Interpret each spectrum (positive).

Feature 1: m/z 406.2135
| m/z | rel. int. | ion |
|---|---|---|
| 91.0542 | 69 | C7H7+ |
| 93.0701 | 30 | C7H9+ |
| 126.0553 | 40 | C6H8NO2+ |
| 127.0308 | 52 | C7H8Cl+ |
| 152.0708 | 101 | C8H10NO2+ |
| 166.0865 | 45 | C9H12NO2+ |
| 216.1385 | 25 | C14H18NO+ |
| 233.0635 | 31 |  |
| 308.1768 | 117 | C18H27ClNO+ (loss of C5H6O2) |
| 325.1438 | 36 | C17H24ClNO3+• |
| 343.1567 | 31 |  |
| 353.1758 | 28 | C19H28ClNO3+• |
| 371.1497 | 40 |  |
| 371.1876 | 44 |  |
| 388.2103 | 116 |  |
| 389.1561 | 92 |  |
| 389.1992 | 33 |  |
| 406.2167 | 999 | C23H33ClNO3+ precursor |
Call: Likely formula C23H32ClNO3 ([M+H]+, ion C23H33ClNO3+). A better scan would help confirm this. Confidence 0.71. Eluted at 5.7 min.
Ranked candidates for C23H32ClNO3 [M+H]+: halichlorine, CC1C=CC(O)C=C(Cl)CCOC(=O)C2=CCC3CCCC4(CCCC14)N3C2, p=0.17; none of these, p=0.83

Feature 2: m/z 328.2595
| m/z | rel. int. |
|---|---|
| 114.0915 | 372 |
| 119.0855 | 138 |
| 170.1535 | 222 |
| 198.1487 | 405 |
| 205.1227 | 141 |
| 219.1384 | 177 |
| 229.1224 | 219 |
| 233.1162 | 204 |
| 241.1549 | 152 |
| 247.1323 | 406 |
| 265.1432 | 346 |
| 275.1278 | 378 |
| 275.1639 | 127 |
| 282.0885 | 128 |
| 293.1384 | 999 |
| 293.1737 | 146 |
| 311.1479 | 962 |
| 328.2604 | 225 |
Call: Ion formula C17H34N3O3+; adduct and structure open. A better scan would help confirm this. Much of the strong signal is not assigned to this ion. Eluted at 5.4 min.

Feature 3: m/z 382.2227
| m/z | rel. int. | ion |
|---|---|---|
| 219.1379 | 600 | C14H19O2+ |
| 255.1373 | 146 | C17H19O2+ |
| 257.1543 | 182 | C17H21O2+ |
| 273.1486 | 187 | C17H21O3+ |
| 283.1364 | 185 |  |
| 283.1636 | 180 |  |
| 301.1432 | 496 | C18H21O4+ (loss of C2H11NO2) |
| 301.1793 | 390 | C19H25O3+ (loss of CH7NO3) |
| 305.1380 | 133 | C17H21O5+ (loss of C3H11NO) |
| 311.1636 | 139 | C20H23O3+ (loss of H9NO3) |
| 319.1542 | 430 | C18H23O5+ (loss of C2H9NO) |
| 319.1902 | 193 | C19H27O4+ (loss of CH5NO2) |
| 329.1378 | 381 |  |
| 329.1748 | 350 | C20H25O4+ (loss of 2 H2O + NH3) |
| 347.1489 | 955 |  |
| 347.1863 | 466 | C20H27O5+ (loss of H2O + NH3) |
| 365.1595 | 999 |  |
| 365.1975 | 267 |  |
Call: Likely formula C20H28O6 ([M+NH4]+, ion C20H32NO6+). Confidence 0.88. Eluted at 5.8 min.

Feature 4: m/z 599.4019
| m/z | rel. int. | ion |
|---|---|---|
| 89.0596 | 54 |  |
| 114.0917 | 55 | C6H12NO+ |
| 127.9044 | 55 |  |
| 128.0711 | 77 | C6H10NO2+ |
| 140.0701 | 61 | C7H10NO2+ |
| 182.1537 | 262 | C11H20NO+ |
| 196.8786 | 57 |  |
| 210.1489 | 999 | C12H20NO2+ |
| 228.1600 | 118 | C12H22NO3+ |
| 245.1853 | 65 | C12H25N2O3+ |
| 255.0254 | 55 | C9H7N2O7+ |
| 325.6944 | 54 |  |
| 336.2293 | 60 |  |
| 337.2124 | 256 | C18H29N2O4+ |
| 445.2770 | 55 |  |
| 545.2407 | 61 |  |
| 581.3912 | 118 | C30H53N4O7+ (loss of H2O) |
| 599.4014 | 301 | C30H55N4O8+ precursor |
Call: Tentatively O=C(O)CCCCCNC(=O)CCCCCNC(=O)CCCCCNC(=O)CCCCCNC(=O)CCCCC(=O)O or a related isomer (C30H54N4O8, [M+H]+). Class: Fatty Acyls. Confidence 0.52. Eluted at 5.3 min.
Ranked candidates for C30H54N4O8 [M+H]+: O=C(O)CCCCCNC(=O)CCCCCNC(=O)CCCCCNC(=O)CCCCCNC(=O)CCCCC(=O)O, p=0.12; none of these, p=0.88

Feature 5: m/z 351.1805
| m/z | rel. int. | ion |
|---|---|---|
| 109.0653 | 102 | C7H9O+ |
| 133.1013 | 83 | C10H13+ |
| 135.0805 | 93 | C9H11O+ |
| 145.1011 | 101 | C11H13+ |
| 159.1175 | 92 | C12H15+ |
| 171.1169 | 89 | C13H15+ |
| 209.0790 | 170 |  |
| 245.1533 | 111 | C16H21O2+ |
| 269.1536 | 113 | C18H21O2+ (loss of CH6O4) |
| 287.1284 | 83 | C17H19O4+ (loss of C2H8O2) |
| 287.1643 | 180 | C18H23O3+ (loss of CH2O2 + H2O) |
| 305.1740 | 86 | C18H25O4+ (loss of CH2O2) |
| 315.1584 | 196 | C19H23O4+ (loss of 2 H2O) |
| 316.1606 | 95 |  |
| 333.1331 | 143 |  |
| 333.1714 | 258 |  |
| 334.1716 | 106 |  |
| 351.1787 | 999 | C19H27O6+ precursor |
Call: Likely formula C19H26O6 ([M+H]+, ion C19H27O6+). Confidence 0.90. Eluted at 5.7 min.

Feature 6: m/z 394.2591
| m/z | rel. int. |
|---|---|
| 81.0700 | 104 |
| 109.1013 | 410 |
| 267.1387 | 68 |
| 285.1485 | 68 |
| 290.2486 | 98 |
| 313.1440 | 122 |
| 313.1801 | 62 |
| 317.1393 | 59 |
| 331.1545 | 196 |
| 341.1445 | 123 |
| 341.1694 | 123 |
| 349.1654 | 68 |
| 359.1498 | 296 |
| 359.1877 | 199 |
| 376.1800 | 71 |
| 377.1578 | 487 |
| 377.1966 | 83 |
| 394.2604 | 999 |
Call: Tentative composition C22H36NO5+. Eluted at 6.0 min.

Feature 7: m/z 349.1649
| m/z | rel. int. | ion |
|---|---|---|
| 109.0652 | 169 | C7H9O+ |
| 119.0853 | 159 | C9H11+ |
| 171.1167 | 141 | C13H15+ |
| 183.1169 | 136 | C14H15+ |
| 185.1327 | 149 | C14H17+ |
| 229.1226 | 150 | C15H17O2+ |
| 239.1432 | 154 | C17H19O+ |
| 243.1383 | 186 | C16H19O2+ |
| 257.1530 | 201 | C17H21O2+ (loss of C2H4O4) |
| 267.1364 | 158 |  |
| 285.1487 | 363 | C18H21O3+ (loss of CH2O2 + H2O) |
| 285.1848 | 142 |  |
| 303.1591 | 256 | C18H23O4+ (loss of CH2O2) |
| 313.1433 | 261 | C19H21O4+ (loss of 2 H2O) |
| 313.1790 | 194 |  |
| 331.1542 | 539 | C19H23O5+ (loss of H2O) |
| 331.1910 | 268 |  |
| 349.1646 | 999 | C19H25O6+ precursor |
Call: Likely formula C19H24O6 ([M+H]+, ion C19H25O6+). Confidence 0.87. Eluted at 5.6 min.

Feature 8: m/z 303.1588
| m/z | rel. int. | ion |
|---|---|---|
| 157.1016 | 165 | C12H13+ |
| 159.1171 | 164 | C12H15+ |
| 171.1171 | 166 | C13H15+ |
| 173.0965 | 169 | C12H13O+ |
| 175.1116 | 163 | C12H15O+ |
| 183.1174 | 165 | C14H15+ |
| 185.1324 | 139 | C14H17+ |
| 197.1322 | 153 | C15H17+ |
| 199.1117 | 140 | C14H15O+ |
| 215.1433 | 164 | C15H19O+ (loss of C3H4O3) |
| 239.1432 | 233 | C17H19O+ (loss of CH2O2 + H2O) |
| 243.1362 | 286 |  |
| 257.1526 | 404 |  |
| 261.1478 | 140 | C16H21O3+ (loss of C2H2O) |
| 267.1376 | 172 | C18H19O2+ (loss of 2 H2O) |
| 285.1498 | 480 |  |
| 285.1859 | 192 |  |
| 303.1591 | 999 | C18H23O4+ precursor |
Call: Ion formula C18H23O4+; adduct and structure open. Confidence 1.00. Eluted at 6.1 min.

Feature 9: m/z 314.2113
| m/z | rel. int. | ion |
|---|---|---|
| 107.0859 | 9 |  |
| 181.0855 | 12 |  |
| 187.1352 | 12 |  |
| 200.1436 | 144 | C14H18N+ |
| 214.1590 | 52 | C15H20N+ |
| 215.1670 | 351 | C15H21N+• |
| 229.0614 | 11 |  |
| 233.1179 | 25 |  |
| 233.1548 | 37 |  |
| 251.1281 | 19 |  |
| 261.1480 | 27 |  |
| 270.2216 | 60 | C19H28N+ (loss of CO2) |
| 279.1277 | 44 |  |
| 279.1554 | 46 |  |
| 296.1316 | 19 |  |
| 297.1335 | 62 |  |
| 297.1684 | 34 |  |
| 314.2114 | 999 | C20H28NO2+ precursor |
Call: Likely formula C20H27NO2 ([M+H]+, ion C20H28NO2+). Confidence 0.71. Eluted at 6.1 min.

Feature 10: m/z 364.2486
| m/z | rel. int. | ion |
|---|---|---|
| 100.0757 | 118 | C5H10NO+ |
| 105.0698 | 96 | C8H9+ |
| 114.0913 | 88 | C6H12NO+ |
| 115.0946 | 45 |  |
| 133.1008 | 48 | C10H13+ |
| 140.1432 | 101 | C9H18N+ |
| 171.1168 | 172 | C13H15+ |
| 179.1066 | 66 | C11H15O2+ |
| 190.1225 | 279 | C12H16NO+ |
| 205.1189 | 51 |  |
| 232.1104 | 60 | C14H16O3+• |
| 233.1137 | 69 |  |
| 255.1371 | 48 |  |
| 329.1385 | 77 |  |
| 329.1750 | 93 |  |
| 347.1487 | 144 |  |
| 347.1867 | 76 |  |
| 364.2487 | 999 | C21H34NO4+ precursor |
Call: Tentative composition C21H34NO4+. Confidence 0.77. Eluted at 6.1 min.

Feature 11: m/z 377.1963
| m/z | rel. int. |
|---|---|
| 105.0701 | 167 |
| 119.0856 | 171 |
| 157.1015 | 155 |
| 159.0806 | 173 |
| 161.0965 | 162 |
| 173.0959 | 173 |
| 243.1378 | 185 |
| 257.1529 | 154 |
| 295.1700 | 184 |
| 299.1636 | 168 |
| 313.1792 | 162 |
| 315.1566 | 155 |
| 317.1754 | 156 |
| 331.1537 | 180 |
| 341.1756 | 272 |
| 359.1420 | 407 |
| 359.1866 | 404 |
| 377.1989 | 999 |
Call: Neutral losses: H2O to 359.1866, 2 H2O to 341.1756, C2H6O to 331.1537, CH2O2 + H2O to 313.1792. Fragments with one fitting formula: 157.1015 C12H13+, 119.0856 C9H11+, 105.0701 C8H9+. No confident formula. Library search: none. Eluted at 5.9 min.

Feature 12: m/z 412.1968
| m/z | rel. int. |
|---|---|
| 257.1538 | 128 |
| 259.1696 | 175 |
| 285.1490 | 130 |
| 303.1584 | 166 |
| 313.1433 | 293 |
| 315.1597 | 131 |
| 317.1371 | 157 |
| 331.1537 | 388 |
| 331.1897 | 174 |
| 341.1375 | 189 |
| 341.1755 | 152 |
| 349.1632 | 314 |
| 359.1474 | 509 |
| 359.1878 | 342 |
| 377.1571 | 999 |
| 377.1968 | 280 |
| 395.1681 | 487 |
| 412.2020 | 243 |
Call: Likely formula C20H26O8 ([M+NH4]+, ion C20H30NO8+). Eluted at 5.5 min.

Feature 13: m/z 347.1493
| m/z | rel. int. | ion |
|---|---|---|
| 147.0805 | 97 | C10H11O+ |
| 157.1015 | 151 | C12H13+ |
| 159.1166 | 123 | C12H15+ |
| 173.0962 | 95 | C12H13O+ |
| 203.1073 | 121 | C13H15O2+ |
| 211.1481 | 96 | C16H19+ |
| 227.1432 | 108 | C16H19O+ |
| 239.1432 | 100 | C17H19O+ |
| 255.1381 | 171 | C17H19O2+ (loss of C2H4O4) |
| 273.1485 | 96 | C17H21O3+ (loss of C2H2O3) |
| 283.1326 | 168 | C18H19O3+ (loss of CH2O2 + H2O) |
| 283.1689 | 158 |  |
| 301.1432 | 290 | C18H21O4+ (loss of CH2O2) |
| 301.1798 | 116 |  |
| 311.1650 | 129 |  |
| 329.1390 | 236 | C19H21O5+ (loss of H2O) |
| 329.1758 | 252 |  |
| 347.1484 | 999 | C19H23O6+ precursor |
Call: Likely formula C19H22O6 ([M+H]+, ion C19H23O6+). Confidence 0.75. Eluted at 5.5 min.
Ranked candidates for C19H22O6 [M+H]+: Gibberellic acid, C=C1CC23CC1(O)CCC2C12C=CC(O)C(C)(C(=O)O1)C2C3C(=O)O, p=0.08; Ponalactone A, CC(C)C1OC(=O)C=C2C1=CC1OC(=O)C3(C)C(O)C4OC4C2(C)C13, p=0.06; none of these, p=0.86

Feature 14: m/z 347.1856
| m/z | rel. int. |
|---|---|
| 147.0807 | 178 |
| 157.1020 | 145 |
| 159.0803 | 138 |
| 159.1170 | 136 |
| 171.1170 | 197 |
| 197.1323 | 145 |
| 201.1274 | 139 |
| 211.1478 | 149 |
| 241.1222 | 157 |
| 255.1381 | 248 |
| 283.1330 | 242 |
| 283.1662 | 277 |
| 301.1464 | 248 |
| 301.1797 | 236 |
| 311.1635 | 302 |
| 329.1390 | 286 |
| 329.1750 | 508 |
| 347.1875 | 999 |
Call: Neutral losses: H2O to 329.1750, 2 H2O to 311.1635, CH2O2 to 301.1797, C6H10O4 to 201.1274. Fragments with one fitting formula: 171.1170 C13H15+, 159.1170 C12H15+. No confident formula. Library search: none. Eluted at 5.9 min.

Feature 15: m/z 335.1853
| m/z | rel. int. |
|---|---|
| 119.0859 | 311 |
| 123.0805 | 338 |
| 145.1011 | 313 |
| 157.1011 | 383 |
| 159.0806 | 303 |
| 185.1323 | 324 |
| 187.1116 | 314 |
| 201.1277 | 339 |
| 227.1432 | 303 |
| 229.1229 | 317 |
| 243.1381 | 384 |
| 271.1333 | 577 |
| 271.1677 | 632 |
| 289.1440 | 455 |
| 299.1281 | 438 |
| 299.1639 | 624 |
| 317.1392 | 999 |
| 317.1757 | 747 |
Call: Neutral losses: H2O to 317.1757, 2 H2O to 299.1639, C2H6O to 289.1440. Fragments with one fitting formula: 157.1011 C12H13+, 145.1011 C11H13+, 123.0805 C8H11O+, 119.0859 C9H11+. No confident formula. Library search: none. Eluted at 5.4 min.

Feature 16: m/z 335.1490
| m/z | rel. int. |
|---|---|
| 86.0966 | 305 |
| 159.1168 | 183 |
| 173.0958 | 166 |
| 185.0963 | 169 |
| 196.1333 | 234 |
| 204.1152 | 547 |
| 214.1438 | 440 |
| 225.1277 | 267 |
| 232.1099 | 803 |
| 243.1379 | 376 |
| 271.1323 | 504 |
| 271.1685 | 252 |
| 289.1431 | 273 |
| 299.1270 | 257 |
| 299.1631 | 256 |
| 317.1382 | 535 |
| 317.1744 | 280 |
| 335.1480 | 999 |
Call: Neutral losses: H2O to 317.1382, 2 H2O to 299.1270, CH2O2 to 289.1431, CH2O2 + H2O to 271.1323. Fragments with one fitting formula: 159.1168 C12H15+, 86.0966 C5H12N+. No confident formula. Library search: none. Eluted at 5.6 min.

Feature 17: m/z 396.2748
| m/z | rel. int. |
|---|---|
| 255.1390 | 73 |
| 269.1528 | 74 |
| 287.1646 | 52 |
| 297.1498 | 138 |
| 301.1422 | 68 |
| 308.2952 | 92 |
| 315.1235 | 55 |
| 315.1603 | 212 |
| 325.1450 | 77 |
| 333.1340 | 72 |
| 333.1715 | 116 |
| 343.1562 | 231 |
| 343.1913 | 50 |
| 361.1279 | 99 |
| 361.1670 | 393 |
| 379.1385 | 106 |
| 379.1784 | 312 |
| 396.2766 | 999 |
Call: No confident formula. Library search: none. Eluted at 5.3 min.

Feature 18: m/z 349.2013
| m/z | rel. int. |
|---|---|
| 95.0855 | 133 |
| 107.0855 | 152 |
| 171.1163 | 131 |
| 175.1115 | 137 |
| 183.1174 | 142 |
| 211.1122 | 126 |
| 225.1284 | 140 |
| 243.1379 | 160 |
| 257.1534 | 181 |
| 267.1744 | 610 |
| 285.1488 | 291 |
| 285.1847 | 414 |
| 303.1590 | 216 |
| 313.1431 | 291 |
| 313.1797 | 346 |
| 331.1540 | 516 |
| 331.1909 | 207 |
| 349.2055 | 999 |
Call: Neutral losses: H2O to 331.1909, 2 H2O to 313.1797, C2H6O to 303.1590, CH2O2 + H2O to 285.1847. Fragments with one fitting formula: 171.1163 C13H15+, 107.0855 C8H11+, 95.0855 C7H11+. No confident formula. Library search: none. Eluted at 5.8 min.

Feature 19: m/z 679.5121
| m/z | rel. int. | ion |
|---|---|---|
| 83.0856 | 28 | C6H11+ |
| 100.1121 | 324 | C6H14N+ |
| 111.0441 | 30 | C6H7O2+ |
| 128.0706 | 46 | C6H10NO2+ |
| 139.0866 | 46 | C7H11N2O+ |
| 182.1539 | 120 | C11H20NO+ |
| 209.1648 | 342 | C12H21N2O+ |
| 210.1488 | 381 | C12H20NO2+ |
| 226.1915 | 64 | C12H24N3O+ |
| 227.1755 | 32 | C12H23N2O2+ |
| 228.1594 | 45 | C12H22NO3+ |
| 309.2534 | 29 | C18H33N2O2+ |
| 326.2799 | 70 | C18H36N3O2+ |
| 336.2279 | 81 | C18H30N3O3+ |
| 435.3331 | 60 | C24H43N4O3+ |
| 452.3595 | 57 | C24H46N5O3+ |
| 661.5013 | 161 | C36H65N6O5+ (loss of H2O) |
| 679.5118 | 999 | C36H67N6O6+ precursor |
Call: Tentatively O=C1CCCCC(=O)NCCCCCCNC(=O)CCCCC(=O)NCCCCCCNC(=O)CCCCC(=O)NCCCCCCN1 or a related isomer (C36H66N6O6, [M+H]+). Class: Lactams. Confidence 0.51. Eluted at 5.4 min.
Ranked candidates for C36H66N6O6 [M+H]+: O=C1CCCCC(=O)NCCCCCCNC(=O)CCCCC(=O)NCCCCCCNC(=O)CCCCC(=O)NCCCCCCN1, p=0.35; none of these, p=0.65

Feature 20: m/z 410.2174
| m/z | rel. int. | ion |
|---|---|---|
| 162.1279 | 208 | C11H16N+ |
| 171.1168 | 186 | C13H15+ |
| 283.1340 | 162 | C18H19O3+ |
| 283.1688 | 168 | C19H23O2+ |
| 301.1428 | 180 | C18H21O4+ |
| 311.1637 | 285 | C20H23O3+ (loss of CH9NO4) |
| 329.1380 | 368 | C19H21O5+ (loss of C2H11NO2) |
| 329.1752 | 310 | C20H25O4+ (loss of CH7NO3) |
| 339.1591 | 189 | C21H23O4+ (loss of H9NO3) |
| 347.1492 | 463 | C19H23O6+ (loss of C2H9NO) |
| 347.1862 | 161 | C20H27O5+ (loss of CH5NO2) |
| 357.1322 | 336 |  |
| 357.1698 | 576 | C21H25O5+ (loss of 2 H2O + NH3) |
| 375.1429 | 840 |  |
| 375.1813 | 863 | C21H27O6+ (loss of H2O + NH3) |
| 392.1771 | 160 |  |
| 393.1497 | 999 |  |
| 393.1936 | 402 |  |
Call: Ion formula C21H32NO7+; adduct and structure open. Confidence 0.99. Eluted at 5.4 min.

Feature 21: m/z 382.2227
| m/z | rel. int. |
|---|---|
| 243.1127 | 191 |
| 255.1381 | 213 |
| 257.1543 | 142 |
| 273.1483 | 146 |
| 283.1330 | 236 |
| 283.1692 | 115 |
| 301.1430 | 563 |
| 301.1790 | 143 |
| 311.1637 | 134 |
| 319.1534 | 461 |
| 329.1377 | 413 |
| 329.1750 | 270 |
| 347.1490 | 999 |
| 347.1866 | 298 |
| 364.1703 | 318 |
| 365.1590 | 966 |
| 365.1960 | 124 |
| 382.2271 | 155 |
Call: Likely formula C20H28O6 ([M+NH4]+, ion C20H32NO6+). Eluted at 5.4 min.

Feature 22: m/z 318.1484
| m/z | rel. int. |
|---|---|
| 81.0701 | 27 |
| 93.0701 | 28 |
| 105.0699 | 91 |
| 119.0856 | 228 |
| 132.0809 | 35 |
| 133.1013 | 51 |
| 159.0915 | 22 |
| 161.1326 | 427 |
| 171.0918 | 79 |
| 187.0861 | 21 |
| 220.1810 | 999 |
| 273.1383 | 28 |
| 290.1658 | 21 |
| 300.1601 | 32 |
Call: Formula candidates: C13H24N3O4S+ (85% of fragment height). The first would be C13H23N3O4S as [M+H]+. Under C13H24N3O4S+: fragment formulas: 220.1810 C13H22N3+, 171.0918 C11H11N2+, 161.1326 C12H17+, 133.1013 C10H13+, 119.0856 C9H11+, 105.0699 C8H9+. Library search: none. Eluted at 5.3 min.

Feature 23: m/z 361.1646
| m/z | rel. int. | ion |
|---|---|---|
| 83.0493 | 66 | C5H7O+ |
| 109.0650 | 71 | C7H9O+ |
| 125.0597 | 102 | C7H9O2+ |
| 135.0803 | 68 | C9H11O+ |
| 157.1016 | 70 | C12H13+ |
| 171.1172 | 73 | C13H15+ |
| 211.0782 | 66 |  |
| 241.1227 | 75 | C16H17O2+ |
| 251.1427 | 67 | C18H19O+ |
| 255.1377 | 71 | C17H19O2+ |
| 269.1535 | 79 | C18H21O2+ (loss of C2H4O4) |
| 297.1488 | 118 | C19H21O3+ (loss of CH2O2 + H2O) |
| 315.1596 | 155 | C19H23O4+ (loss of CH2O2) |
| 325.1435 | 109 | C20H21O4+ (loss of 2 H2O) |
| 325.1799 | 81 |  |
| 343.1538 | 263 | C20H23O5+ (loss of H2O) |
| 343.1921 | 124 |  |
| 361.1634 | 999 | C20H25O6+ precursor |
Call: Likely formula C20H24O6 ([M+H]+, ion C20H25O6+). Confidence 0.83. Eluted at 5.8 min.

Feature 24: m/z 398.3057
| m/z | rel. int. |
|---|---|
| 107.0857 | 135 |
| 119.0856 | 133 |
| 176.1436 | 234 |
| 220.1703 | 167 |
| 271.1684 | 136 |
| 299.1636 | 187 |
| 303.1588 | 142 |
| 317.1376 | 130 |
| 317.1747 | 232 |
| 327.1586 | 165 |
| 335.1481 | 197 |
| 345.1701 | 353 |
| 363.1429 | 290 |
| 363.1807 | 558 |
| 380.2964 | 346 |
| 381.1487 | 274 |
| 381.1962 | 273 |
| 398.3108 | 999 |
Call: Fragments with one fitting formula: 119.0856 C9H11+, 107.0857 C8H11+. No confident formula. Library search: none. Eluted at 6.1 min.

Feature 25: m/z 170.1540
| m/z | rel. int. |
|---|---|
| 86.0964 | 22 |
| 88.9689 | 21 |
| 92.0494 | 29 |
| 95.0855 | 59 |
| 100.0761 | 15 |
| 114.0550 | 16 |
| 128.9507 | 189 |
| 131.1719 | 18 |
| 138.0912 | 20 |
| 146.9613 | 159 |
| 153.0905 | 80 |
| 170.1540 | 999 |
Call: Tentative composition C10H20NO+. May be an in-source fragment. Eluted at 5.7 min.

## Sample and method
Source given for the study: environmental samples
Acquired on: Q Exactive
Extract: solid phase extraction (PPL), methanol
Material: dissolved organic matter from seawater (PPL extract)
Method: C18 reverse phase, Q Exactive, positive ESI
Data set: Lab ETNP 2017 and 2018
Keywords: DOM, marine metabolomes
